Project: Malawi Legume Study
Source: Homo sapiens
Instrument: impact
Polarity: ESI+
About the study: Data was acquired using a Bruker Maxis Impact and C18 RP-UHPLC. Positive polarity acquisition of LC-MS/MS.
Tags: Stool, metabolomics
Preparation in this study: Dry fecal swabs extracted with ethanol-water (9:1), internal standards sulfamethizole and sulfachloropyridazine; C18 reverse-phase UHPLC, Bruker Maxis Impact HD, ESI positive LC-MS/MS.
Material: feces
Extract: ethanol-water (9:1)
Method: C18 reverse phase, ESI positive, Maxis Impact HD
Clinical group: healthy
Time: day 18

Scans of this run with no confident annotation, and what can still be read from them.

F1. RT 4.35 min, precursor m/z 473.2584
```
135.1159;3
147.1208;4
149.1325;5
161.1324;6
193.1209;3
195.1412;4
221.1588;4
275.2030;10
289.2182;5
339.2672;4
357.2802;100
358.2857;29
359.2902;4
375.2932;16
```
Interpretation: The ion is C24H41O7S+.

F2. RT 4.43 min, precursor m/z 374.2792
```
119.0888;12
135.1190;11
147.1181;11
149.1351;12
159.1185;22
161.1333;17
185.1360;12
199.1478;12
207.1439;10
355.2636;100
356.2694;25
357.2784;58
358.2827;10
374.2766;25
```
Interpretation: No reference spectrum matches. Ranked ion formulas (unconfirmed): C22H36N3O2+ (score 0.46, explains 79%). Fragments with one fitting formula: 149.1351 C11H17+, 135.1190 C10H15+.

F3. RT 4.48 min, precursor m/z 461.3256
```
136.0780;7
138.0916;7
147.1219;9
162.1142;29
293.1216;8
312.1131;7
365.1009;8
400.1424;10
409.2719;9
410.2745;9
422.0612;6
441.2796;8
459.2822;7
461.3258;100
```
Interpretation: Tentative composition C28H45O5+. This scan alone may not settle the call.

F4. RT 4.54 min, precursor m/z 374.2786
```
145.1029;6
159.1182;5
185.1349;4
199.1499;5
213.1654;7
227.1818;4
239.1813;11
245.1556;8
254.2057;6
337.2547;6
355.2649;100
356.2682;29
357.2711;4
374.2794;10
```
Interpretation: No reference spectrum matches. Ranked ion formulas (unconfirmed): C22H36N3O2+ (score 0.77, explains 93%). If right, neutral C22H35N3O2, [M+H]+. Under C22H36N3O2+: fragments: 245.1556 C16H21O2+, 239.1813 C18H23+, 227.1818 C17H23+, 213.1654 C16H21+, 199.1499 C15H19+, 185.1349 C14H17+, 159.1182 C12H15+, 145.1029 C11H13+.

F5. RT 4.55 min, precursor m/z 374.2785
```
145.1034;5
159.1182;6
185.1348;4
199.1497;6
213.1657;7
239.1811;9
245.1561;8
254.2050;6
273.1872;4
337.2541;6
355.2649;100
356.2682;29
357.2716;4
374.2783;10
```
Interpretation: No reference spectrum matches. Ranked ion formulas (unconfirmed): C22H36N3O2+ (score 0.79, explains 96%). If right, neutral C22H35N3O2, [M+H]+. Under C22H36N3O2+: fragment formulas: 245.1561 C16H21O2+, 239.1811 C18H23+, 213.1657 C16H21+, 199.1497 C15H19+, 185.1348 C14H17+, 159.1182 C12H15+, 145.1034 C11H13+.

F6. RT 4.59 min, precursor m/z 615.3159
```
146.0600;7
180.1038;8 <C10H14NO2+>
202.0856;37
303.1740;6
313.1528;63
314.1572;15
325.1525;31
326.1582;6
343.1654;3
365.1399;3
383.3321;4
384.3348;3
490.2346;9
615.3176;100 <C33H44N4NaO6+ (precursor)>
```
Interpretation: Tentatively Urobilinogen, CCC1=C(C)C(Cc2[nH]c(Cc3[nH]c(CC4NC(=O)C(C)=C4CC)c(C)c3CCC(=O)O)c(CCC(=O)O)c2C)NC1=O (C33H44N4O6, [M+Na]+).
Ranked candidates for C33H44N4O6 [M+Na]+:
  Urobilinogen, CCC1=C(C)C(Cc2[nH]c(Cc3[nH]c(CC4NC(=O)C(C)=C4CC)c(C)c3CCC(=O)O)c(CCC(=O)O)c2C)NC1=O 0.54
  CCC1=C(C)C(Cc2[nH]c(Cc3[nH]c(CC4NC(=O)C(CC)=C4C)c(C)c3CCC(=O)O)c(CCC(=O)O)c2C)NC1=O 0.16
  something else 0.30

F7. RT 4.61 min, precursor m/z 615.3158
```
146.0602;4
180.1048;6 <C10H14NO2+>
190.0853;5
202.0854;26
203.0885;4
303.1690;8
313.1550;58
314.1566;12
325.1525;28
326.1572;5
347.1295;3
383.3314;3
490.2307;7
615.3166;100 <C33H44N4NaO6+ (precursor)>
```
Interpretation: Tentatively Urobilinogen, CCC1=C(C)C(Cc2[nH]c(Cc3[nH]c(CC4NC(=O)C(C)=C4CC)c(C)c3CCC(=O)O)c(CCC(=O)O)c2C)NC1=O (C33H44N4O6, [M+Na]+).
Ranked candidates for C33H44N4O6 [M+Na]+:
  Urobilinogen, CCC1=C(C)C(Cc2[nH]c(Cc3[nH]c(CC4NC(=O)C(C)=C4CC)c(C)c3CCC(=O)O)c(CCC(=O)O)c2C)NC1=O 0.54
  CCC1=C(C)C(Cc2[nH]c(Cc3[nH]c(CC4NC(=O)C(CC)=C4C)c(C)c3CCC(=O)O)c(CCC(=O)O)c2C)NC1=O 0.16
  something else 0.30

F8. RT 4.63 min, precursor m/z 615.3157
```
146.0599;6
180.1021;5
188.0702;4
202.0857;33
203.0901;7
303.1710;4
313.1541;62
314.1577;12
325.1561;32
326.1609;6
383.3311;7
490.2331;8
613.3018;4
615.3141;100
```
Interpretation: Tentatively Urobilinogen, CCC1=C(C)C(Cc2[nH]c(Cc3[nH]c(CC4NC(=O)C(C)=C4CC)c(C)c3CCC(=O)O)c(CCC(=O)O)c2C)NC1=O (C33H44N4O6, [M+Na]+).
Ranked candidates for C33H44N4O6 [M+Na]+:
  Urobilinogen, CCC1=C(C)C(Cc2[nH]c(Cc3[nH]c(CC4NC(=O)C(C)=C4CC)c(C)c3CCC(=O)O)c(CCC(=O)O)c2C)NC1=O 0.54
  CCC1=C(C)C(Cc2[nH]c(Cc3[nH]c(CC4NC(=O)C(CC)=C4C)c(C)c3CCC(=O)O)c(CCC(=O)O)c2C)NC1=O 0.16
  something else 0.30

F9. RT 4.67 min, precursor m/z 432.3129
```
93.0715;10 <C7H9+>
147.1187;10 <C11H15+>
159.1194;10 <C12H15+>
161.1339;10 <C12H17+>
175.1507;12 <C13H19+>
201.1648;26 <C15H21+>
243.2106;10 <C18H27+>
254.2026;16
321.2545;10
381.3195;18
414.3011;100 <C26H40NO3+ (H2O lost)>
415.3068;24
416.3117;10
430.3242;36
```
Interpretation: Tentative composition C26H42NO4+.

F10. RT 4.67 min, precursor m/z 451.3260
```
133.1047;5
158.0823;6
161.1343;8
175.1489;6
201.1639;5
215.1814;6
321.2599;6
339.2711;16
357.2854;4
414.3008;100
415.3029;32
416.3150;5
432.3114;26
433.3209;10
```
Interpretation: C26H44NO5+; most likely C26H43NO5 as [M+H]+. No structure assigned. The selected precursor is its M+1 isotope peak.

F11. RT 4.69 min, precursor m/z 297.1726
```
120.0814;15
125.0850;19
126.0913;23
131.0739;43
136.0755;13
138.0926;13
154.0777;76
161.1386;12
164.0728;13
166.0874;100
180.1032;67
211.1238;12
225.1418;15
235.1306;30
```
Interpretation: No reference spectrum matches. Ranked ion formulas (unconfirmed): C17H21N4O+ (score 0.18, explains 76%); C16H26ClN2O+ (score 0.09, explains 80%).

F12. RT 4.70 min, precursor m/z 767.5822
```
161.1372;3
175.1486;3
195.1360;3
201.1660;3
299.1422;12 <C22H19O+>
303.1738;4
339.2766;4
357.2807;100 <C24H37O2+>
358.2844;24
359.2879;4
375.2905;14 <C24H39O3+>
475.1772;11
640.2548;3
765.3298;5
```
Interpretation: Tentative composition C48H79O7+. This scan alone may not settle the call.

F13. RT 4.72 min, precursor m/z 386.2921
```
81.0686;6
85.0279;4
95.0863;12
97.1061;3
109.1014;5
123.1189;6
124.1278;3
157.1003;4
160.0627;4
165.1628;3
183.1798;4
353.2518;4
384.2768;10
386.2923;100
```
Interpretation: Tentative composition C21H40NO5+.

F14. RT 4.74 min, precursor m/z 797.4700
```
141.0201;24 <C6H5O4+>
161.1350;22 <C12H17+>
163.0629;40 <C6H11O5+>
177.0407;19 <C6H9O6+>
189.1655;21 <C14H21+>
191.1826;15 <C14H23+>
203.1810;21 <C15H23+>
217.2005;28
423.3658;70 <C30H47O+>
424.3717;45
441.3704;100
442.3740;26
599.3890;17 <C32H55O10+>
797.4716;58 <C42H69O14+ (precursor)>
```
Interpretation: The ion is C42H69O14+.

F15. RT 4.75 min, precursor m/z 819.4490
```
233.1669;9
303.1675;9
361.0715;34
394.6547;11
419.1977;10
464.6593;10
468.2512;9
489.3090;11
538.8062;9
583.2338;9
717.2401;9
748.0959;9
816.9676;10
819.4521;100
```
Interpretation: Tentative composition C42H68NaO14+. This scan alone may not settle the call.

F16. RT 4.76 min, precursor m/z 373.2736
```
119.0885;13
147.1198;10
164.0729;10
181.1136;10
213.1651;14 <C16H21+>
215.1812;15 <C16H23+>
245.1543;13 <C16H21O2+>
264.1241;14
282.1984;12
299.1330;11
349.3765;10
355.2660;100 <C24H35O2+ (H2O lost)>
356.2645;26
357.2751;23
```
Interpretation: Tentative composition C24H37O3+. Class: Steroids and steroid derivatives.

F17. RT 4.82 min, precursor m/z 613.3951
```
127.1146;7
141.0196;18 <C6H5O4+>
201.1648;7 <C15H21+>
365.3224;26
366.3232;8
383.3311;100 <C27H43O+>
384.3318;30
395.2279;6 <C18H35O9+>
401.3426;12 <C27H45O2+>
402.3487;8
413.2418;7 <C18H37O10+>
511.2010;17
559.3611;15 <C33H51O7+ (3 H2O lost)>
577.3736;13 <C33H53O8+ (2 H2O lost)>
```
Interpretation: Tentatively cholestane-3,7,12,25-tetrol-3-glucuronide, CC(CCCC(C)(C)O)C1CCC2C3C(O)CC4CC(OC5OC(C(=O)O)C(O)C(O)C5O)CCC4(C)C3CC(O)C12C or a related isomer (C33H56O10, [M+H]+).
Ranked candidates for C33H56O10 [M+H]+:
  cholestane-3,7,12,25-tetrol-3-glucuronide, CC(CCCC(C)(C)O)C1CCC2C3C(O)CC4CC(OC5OC(C(=O)O)C(O)C(O)C5O)CCC4(C)C3CC(O)C12C 0.20
  something else 0.80

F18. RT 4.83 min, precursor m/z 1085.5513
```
127.0390;16 <C6H7O3+>
145.0509;44 <C6H9O4+>
163.0615;20 <C6H11O5+>
217.1980;19 <C16H25+>
339.0912;15
405.3557;19
423.3630;100 <C30H47O+>
424.3661;37
567.4083;67
568.4124;30
585.4149;15
743.4387;23
761.4501;32 <C42H65O12+>
1085.5488;52 <C54H85O22+ (precursor)>
```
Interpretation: C54H85O22+; most likely C54H84O22 as [M+H]+. No structure assigned.
Ranked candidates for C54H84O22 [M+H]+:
  CC1=C(O)C(=O)CC(OC2CC(C)(C)CC3C4=CCC5C6(C)CCC(OC7OC(C(=O)O)C(O)C(O)C7OC7OC(CO)C(O)C(O)C7OC7OC(CO)C(O)C(O)C7O)C(C)(CO)C6CCC5(C)C4(C)CCC23C)O1 0.49
  CC1=C(O)C(=O)CC(OC23CCC(C)(C)CC2C2=CCC4C5(C)CCC(OC6OC(C(=O)O)C(O)C(O)C6OC6OC(CO)C(O)C(O)C6OC6OC(CO)C(O)C(O)C6O)C(C)(CO)C5CCC4(C)C2(C)CC3C)O1 0.12
  something else 0.39

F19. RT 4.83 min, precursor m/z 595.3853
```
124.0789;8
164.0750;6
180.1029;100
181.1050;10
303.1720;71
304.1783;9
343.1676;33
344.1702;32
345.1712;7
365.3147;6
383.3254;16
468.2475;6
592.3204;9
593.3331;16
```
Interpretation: Tentative composition C33H55O9+. This scan alone may not settle the call. Some main peaks are unassigned, so the spectrum may be mixed.

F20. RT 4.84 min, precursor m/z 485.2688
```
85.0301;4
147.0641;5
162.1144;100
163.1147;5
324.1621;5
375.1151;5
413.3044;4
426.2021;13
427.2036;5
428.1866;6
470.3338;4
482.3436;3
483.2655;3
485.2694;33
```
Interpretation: Tentative composition C23H43NaO7P+. Another ion of the same compound would help confirm this. Some main peaks are unassigned, so the spectrum may be mixed.

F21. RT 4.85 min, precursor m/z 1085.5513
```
127.0411;11 <C6H7O3+>
141.0213;15
145.0511;40 <C6H9O4+>
163.0605;17 <C6H11O5+>
405.3569;20
423.3629;100 <C30H47O+>
424.3677;26
567.4036;44
568.4016;14
585.4161;15
743.4357;21 <C42H63O11+>
744.4356;12
761.4454;21 <C42H65O12+>
1085.5504;43 <C54H85O22+ (precursor)>
```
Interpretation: C54H85O22+; most likely C54H84O22 as [M+H]+. No structure assigned.
Ranked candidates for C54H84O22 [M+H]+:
  CC1=C(O)C(=O)CC(OC2CC(C)(C)CC3C4=CCC5C6(C)CCC(OC7OC(C(=O)O)C(O)C(O)C7OC7OC(CO)C(O)C(O)C7OC7OC(CO)C(O)C(O)C7O)C(C)(CO)C6CCC5(C)C4(C)CCC23C)O1 0.49
  CC1=C(O)C(=O)CC(OC23CCC(C)(C)CC2C2=CCC4C5(C)CCC(OC6OC(C(=O)O)C(O)C(O)C6OC6OC(CO)C(O)C(O)C6OC6OC(CO)C(O)C(O)C6O)C(C)(CO)C5CCC4(C)C2(C)CC3C)O1 0.12
  something else 0.39

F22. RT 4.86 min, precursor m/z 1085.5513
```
127.0417;17 <C6H7O3+>
145.0515;50 <C6H9O4+>
405.3520;25 <C30H45+>
423.3641;100 <C30H47O+>
424.3671;27
567.4047;58
568.4081;33
569.4133;15
585.4152;21
743.4345;24
744.4426;16
761.4512;33 <C42H65O12+>
762.4444;14
1085.5454;47
```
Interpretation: C54H85O22+; most likely C54H84O22 as [M+H]+. No structure assigned. This scan alone may not settle the call.
Ranked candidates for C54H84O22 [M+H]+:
  CC1=C(O)C(=O)CC(OC2CC(C)(C)CC3C4=CCC5C6(C)CCC(OC7OC(C(=O)O)C(O)C(O)C7OC7OC(CO)C(O)C(O)C7OC7OC(CO)C(O)C(O)C7O)C(C)(CO)C6CCC5(C)C4(C)CCC23C)O1 0.44
  CC1=C(O)C(=O)CC(OC23CCC(C)(C)CC2C2=CCC4C5(C)CCC(OC6OC(C(=O)O)C(O)C(O)C6OC6OC(CO)C(O)C(O)C6OC6OC(CO)C(O)C(O)C6O)C(C)(CO)C5CCC4(C)C2(C)CC3C)O1 0.11
  something else 0.45

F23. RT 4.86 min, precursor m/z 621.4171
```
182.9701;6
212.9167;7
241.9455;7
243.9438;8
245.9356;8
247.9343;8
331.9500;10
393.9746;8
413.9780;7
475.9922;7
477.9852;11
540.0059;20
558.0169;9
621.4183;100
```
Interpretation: The ion is C30H62NaO11+. Another ion of the same compound would help confirm this.

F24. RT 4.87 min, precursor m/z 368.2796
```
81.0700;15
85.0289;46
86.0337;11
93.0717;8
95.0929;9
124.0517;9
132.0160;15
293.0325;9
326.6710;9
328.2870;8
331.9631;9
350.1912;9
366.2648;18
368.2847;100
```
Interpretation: Tentative composition C21H38NO4+.

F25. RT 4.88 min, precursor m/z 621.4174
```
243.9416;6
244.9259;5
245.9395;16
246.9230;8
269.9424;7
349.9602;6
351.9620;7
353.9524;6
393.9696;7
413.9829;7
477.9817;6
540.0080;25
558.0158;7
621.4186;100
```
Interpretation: The ion is C30H62NaO11+. Another ion of the same compound would help confirm this.

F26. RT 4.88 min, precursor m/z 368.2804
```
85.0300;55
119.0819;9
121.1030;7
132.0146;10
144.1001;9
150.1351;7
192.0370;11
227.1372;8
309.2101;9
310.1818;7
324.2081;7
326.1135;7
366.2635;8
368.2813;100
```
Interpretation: Tentative composition C21H38NO4+.

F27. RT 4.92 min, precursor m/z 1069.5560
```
127.0412;18 <C6H7O3+>
141.0187;11 <C6H5O4+>
145.0516;35 <C6H9O4+>
203.1812;13 <C15H23+>
217.1973;12 <C16H25+>
405.3534;22 <C30H45+>
423.3636;100 <C30H47O+>
424.3647;28
567.4039;40
568.4078;14
599.3994;13
761.4504;10
923.5008;10 <C48H75O17+>
1069.5583;14 <C54H85O21+ (precursor)>
```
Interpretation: Likely Soyasaponin bg, CC1=C(O)C(=O)CC(OC2CC(C)(C)CC3C4=CCC5C6(C)CCC(OC7OC(C(=O)O)C(O)C(O)C7OC7OC(CO)C(O)C(O)C7OC7OC(C)C(O)C(O)C7O)C(C)(CO)C6CCC5(C)C4(C)CCC23C)O1 or a close isomer (C54H84O21, [M+H]+).
Ranked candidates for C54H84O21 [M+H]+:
  Soyasaponin bg, CC1=C(O)C(=O)CC(OC2CC(C)(C)CC3C4=CCC5C6(C)CCC(OC7OC(C(=O)O)C(O)C(O)C7OC7OC(CO)C(O)C(O)C7OC7OC(C)C(O)C(O)C7O)C(C)(CO)C6CCC5(C)C4(C)CCC23C)O1 0.70
  something else 0.30

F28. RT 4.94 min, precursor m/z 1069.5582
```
127.0415;12 <C6H7O3+>
141.0197;10 <C6H5O4+>
145.0512;44 <C6H9O4+>
177.1646;11 <C13H21+>
203.1803;14 <C15H23+>
405.3541;30 <C30H45+>
423.3625;100 <C30H47O+>
424.3708;32
441.3723;9 <C30H49O2+>
567.4014;45
568.4063;26
761.4398;15 <C38H65O15+>
923.4854;10
1069.5555;16 <C54H85O21+ (precursor)>
```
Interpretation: Tentatively Soyasaponin bg, CC1=C(O)C(=O)CC(OC2CC(C)(C)CC3C4=CCC5C6(C)CCC(OC7OC(C(=O)O)C(O)C(O)C7OC7OC(CO)C(O)C(O)C7OC7OC(C)C(O)C(O)C7O)C(C)(CO)C6CCC5(C)C4(C)CCC23C)O1 or a related isomer (C54H84O21, [M+H]+).
Ranked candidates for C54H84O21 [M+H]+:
  Soyasaponin bg, CC1=C(O)C(=O)CC(OC2CC(C)(C)CC3C4=CCC5C6(C)CCC(OC7OC(C(=O)O)C(O)C(O)C7OC7OC(CO)C(O)C(O)C7OC7OC(C)C(O)C(O)C7O)C(C)(CO)C6CCC5(C)C4(C)CCC23C)O1 0.69
  something else 0.31

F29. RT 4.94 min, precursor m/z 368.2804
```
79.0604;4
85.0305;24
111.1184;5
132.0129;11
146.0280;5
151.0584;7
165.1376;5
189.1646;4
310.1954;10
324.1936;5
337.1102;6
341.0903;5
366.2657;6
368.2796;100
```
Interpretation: Tentative composition C21H38NO4+.
